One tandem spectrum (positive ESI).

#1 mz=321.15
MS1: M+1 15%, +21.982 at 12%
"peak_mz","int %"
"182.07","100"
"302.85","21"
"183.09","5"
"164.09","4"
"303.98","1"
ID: Ion formula probably C16H21N2O5+. The call may need more than this one scan. It comes off at 2121 s. Collision energy 35.

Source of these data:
Organism listed for the study: Lotus japonicus
Mass spectrometer: LTQ-FT (Thermo Fisher Scientific)
This injection: ecotype: MG-20; tissue: leaf; organism: Lotus japonicus
Data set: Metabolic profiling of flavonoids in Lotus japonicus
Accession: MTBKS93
